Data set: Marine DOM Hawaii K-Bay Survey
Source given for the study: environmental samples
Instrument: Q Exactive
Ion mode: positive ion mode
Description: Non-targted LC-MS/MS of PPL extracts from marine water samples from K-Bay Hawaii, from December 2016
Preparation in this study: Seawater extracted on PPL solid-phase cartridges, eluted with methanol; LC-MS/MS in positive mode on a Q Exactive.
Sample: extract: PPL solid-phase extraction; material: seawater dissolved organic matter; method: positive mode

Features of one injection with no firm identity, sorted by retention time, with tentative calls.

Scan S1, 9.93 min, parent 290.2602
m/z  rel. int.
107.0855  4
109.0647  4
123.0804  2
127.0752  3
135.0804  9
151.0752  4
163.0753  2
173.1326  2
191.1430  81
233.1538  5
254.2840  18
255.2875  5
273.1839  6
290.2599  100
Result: Ion C17H37ClN+, likely [M+H]+ of C17H36ClN; structure open. This scan alone may not settle the call. (p = 0.76).
Peak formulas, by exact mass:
- 290.2599 = precursor
- 254.2840 = C17H36N+ (loss of HCl)

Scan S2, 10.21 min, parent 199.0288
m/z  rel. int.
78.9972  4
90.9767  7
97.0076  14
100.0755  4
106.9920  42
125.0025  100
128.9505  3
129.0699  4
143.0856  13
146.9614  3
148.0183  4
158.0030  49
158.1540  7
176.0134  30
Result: No annotation.

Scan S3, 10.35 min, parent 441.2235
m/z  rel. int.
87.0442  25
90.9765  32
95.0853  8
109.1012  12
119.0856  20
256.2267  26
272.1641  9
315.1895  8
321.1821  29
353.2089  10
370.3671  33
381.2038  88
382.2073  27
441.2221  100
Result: Mass differences fit C2H4O2 to 381.2038. By mass alone: 119.0856 C9H11+, 109.1012 C8H13+, 95.0853 C7H11+, 87.0442 C4H7O2+.

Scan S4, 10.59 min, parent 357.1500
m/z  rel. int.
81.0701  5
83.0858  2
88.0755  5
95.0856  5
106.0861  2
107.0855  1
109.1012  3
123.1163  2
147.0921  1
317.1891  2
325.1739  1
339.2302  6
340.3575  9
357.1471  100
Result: By mass alone: 147.0921 C9H11N2+, 123.1163 C9H15+, 109.1012 C8H13+, 107.0855 C8H11+, 106.0861 C4H12NO2+, 95.0856 C7H11+, 88.0755 C4H10NO+, 83.0858 C6H11+, 81.0701 C6H9+.

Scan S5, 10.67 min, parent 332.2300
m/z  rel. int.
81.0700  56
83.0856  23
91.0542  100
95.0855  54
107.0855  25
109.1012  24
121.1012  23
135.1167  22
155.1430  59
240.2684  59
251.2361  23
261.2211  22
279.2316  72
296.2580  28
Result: Tentative composition C21H31O3+. The selected precursor is its M+1 isotope peak. (p = 0.56)

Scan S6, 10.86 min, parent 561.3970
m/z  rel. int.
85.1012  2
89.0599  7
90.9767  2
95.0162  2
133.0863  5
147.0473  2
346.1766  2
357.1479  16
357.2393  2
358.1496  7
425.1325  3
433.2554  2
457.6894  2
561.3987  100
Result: Ion formula C28H58NaO9+; adduct and structure open. Another ion of the same compound would help confirm this.

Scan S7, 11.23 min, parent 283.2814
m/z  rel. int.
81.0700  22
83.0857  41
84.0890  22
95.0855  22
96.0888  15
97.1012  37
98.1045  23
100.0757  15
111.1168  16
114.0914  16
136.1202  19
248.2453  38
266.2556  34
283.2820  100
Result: Tentatively the lipid FA 18:1 amide (C18H35NO, [M+H]+). The selected precursor is its M+1 isotope peak. (p = 0.59)

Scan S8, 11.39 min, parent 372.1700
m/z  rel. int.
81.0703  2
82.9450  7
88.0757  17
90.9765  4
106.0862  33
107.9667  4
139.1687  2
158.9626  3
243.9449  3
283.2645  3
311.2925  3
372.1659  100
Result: By mass alone: 106.0862 C4H12NO2+, 88.0757 C4H10NO+. Formula candidates: C23H22N3O2+ 0.18.

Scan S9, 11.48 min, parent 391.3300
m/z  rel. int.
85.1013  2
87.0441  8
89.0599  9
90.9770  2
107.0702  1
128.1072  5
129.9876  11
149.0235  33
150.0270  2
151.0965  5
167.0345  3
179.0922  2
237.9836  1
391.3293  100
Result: By mass alone: 128.1072 C7H14NO+, 89.0599 C4H9O2+, 87.0441 C4H7O2+, 85.1013 C6H13+.

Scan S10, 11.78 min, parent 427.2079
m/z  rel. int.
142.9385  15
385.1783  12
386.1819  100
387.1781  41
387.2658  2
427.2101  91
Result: Formula candidates: C21H35N2O3S2+ 0.11.

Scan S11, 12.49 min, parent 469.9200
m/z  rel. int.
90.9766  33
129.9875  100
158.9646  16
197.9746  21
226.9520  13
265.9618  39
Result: Reads as inorganic or metal-containing ion. (p = 0.80)

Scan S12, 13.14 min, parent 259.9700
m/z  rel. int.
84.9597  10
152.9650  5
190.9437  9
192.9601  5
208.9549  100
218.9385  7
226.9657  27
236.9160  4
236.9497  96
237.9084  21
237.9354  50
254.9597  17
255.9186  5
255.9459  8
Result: Reads as inorganic or metal-containing ion. (p = 0.80)

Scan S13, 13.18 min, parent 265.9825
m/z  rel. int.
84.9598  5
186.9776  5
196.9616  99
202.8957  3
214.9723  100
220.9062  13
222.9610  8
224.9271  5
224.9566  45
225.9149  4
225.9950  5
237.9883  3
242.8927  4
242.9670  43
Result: Reads as inorganic or metal-containing ion. (p = 0.80)

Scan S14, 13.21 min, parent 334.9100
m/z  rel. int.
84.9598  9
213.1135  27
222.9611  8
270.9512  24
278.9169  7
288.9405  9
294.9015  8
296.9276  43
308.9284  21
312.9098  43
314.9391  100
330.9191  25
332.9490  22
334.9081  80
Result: Reads as inorganic or metal-containing ion. (p = 0.65)

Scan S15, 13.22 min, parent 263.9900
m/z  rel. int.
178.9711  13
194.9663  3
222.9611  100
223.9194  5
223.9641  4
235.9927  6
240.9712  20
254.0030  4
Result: Reads as inorganic or metal-containing ion. (p = 0.80)

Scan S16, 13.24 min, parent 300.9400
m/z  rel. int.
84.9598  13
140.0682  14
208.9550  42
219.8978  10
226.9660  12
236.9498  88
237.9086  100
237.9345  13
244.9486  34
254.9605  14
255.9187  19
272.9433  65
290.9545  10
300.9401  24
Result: Reads as inorganic or metal-containing ion. (p = 0.80)

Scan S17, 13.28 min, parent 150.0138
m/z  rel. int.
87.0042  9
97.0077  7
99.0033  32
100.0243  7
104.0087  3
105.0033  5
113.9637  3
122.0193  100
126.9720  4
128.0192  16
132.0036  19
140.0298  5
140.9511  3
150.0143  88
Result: Mass differences fit H2O to 132.0036, CO to 122.0193.

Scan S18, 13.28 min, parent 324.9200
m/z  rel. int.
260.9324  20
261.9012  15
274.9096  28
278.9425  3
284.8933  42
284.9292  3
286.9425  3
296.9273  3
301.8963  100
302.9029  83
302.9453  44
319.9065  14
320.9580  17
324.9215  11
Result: Reads as inorganic or metal-containing ion. (p = 0.80)

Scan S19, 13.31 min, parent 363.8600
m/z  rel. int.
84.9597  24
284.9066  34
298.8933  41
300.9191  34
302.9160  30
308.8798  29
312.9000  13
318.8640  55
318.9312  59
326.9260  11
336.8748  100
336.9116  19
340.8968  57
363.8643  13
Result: Reads as inorganic or metal-containing ion. (p = 0.80)

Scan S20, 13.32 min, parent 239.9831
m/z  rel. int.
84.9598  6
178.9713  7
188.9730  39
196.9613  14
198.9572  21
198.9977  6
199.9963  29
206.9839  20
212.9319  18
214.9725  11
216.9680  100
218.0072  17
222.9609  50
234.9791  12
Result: Reads as inorganic or metal-containing ion. (p = 0.80)

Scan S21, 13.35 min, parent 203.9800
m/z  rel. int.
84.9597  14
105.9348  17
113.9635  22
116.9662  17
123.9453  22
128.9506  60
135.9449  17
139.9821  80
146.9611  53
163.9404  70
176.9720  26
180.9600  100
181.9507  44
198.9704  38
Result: Reads as inorganic or metal-containing ion. (p = 0.80)

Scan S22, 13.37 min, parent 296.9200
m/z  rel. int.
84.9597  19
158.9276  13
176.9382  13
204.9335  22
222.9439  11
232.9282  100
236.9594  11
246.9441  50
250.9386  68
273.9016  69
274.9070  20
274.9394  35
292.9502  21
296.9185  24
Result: Reads as inorganic or metal-containing ion. (p = 0.80)

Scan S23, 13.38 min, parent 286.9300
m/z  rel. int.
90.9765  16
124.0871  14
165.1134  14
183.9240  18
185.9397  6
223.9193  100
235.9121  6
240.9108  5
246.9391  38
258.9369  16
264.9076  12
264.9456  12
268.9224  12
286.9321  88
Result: Reads as inorganic or metal-containing ion. (p = 0.80)

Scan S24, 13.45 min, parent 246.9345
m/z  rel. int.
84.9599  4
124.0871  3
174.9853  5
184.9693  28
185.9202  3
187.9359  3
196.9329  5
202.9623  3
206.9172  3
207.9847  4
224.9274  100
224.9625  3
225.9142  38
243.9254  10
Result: Reads as inorganic or metal-containing ion. (p = 0.65)

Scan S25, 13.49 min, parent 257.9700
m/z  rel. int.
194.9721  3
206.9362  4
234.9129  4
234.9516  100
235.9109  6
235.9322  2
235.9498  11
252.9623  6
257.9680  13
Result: Reads as inorganic or metal-containing ion. (p = 0.80)

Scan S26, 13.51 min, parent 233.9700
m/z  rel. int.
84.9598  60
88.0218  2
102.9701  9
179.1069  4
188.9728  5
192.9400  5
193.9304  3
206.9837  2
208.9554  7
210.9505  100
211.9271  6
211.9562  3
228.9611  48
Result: Reads as inorganic or metal-containing ion. (p = 0.80)

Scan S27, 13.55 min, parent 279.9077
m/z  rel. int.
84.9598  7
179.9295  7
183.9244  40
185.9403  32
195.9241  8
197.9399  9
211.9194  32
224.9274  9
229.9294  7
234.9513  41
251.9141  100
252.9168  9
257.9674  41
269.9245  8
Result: Reads as inorganic or metal-containing ion. (p = 0.80)

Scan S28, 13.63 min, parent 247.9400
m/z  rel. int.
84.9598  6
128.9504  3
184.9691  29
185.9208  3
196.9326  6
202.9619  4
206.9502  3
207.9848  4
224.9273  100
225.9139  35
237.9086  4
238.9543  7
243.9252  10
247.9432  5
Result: Reads as inorganic or metal-containing ion. (p = 0.80)

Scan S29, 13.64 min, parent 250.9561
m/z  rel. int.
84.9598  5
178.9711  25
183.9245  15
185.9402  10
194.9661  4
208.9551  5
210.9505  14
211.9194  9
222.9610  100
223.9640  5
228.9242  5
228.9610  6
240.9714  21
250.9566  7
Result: Reads as inorganic or metal-containing ion. (p = 0.80)
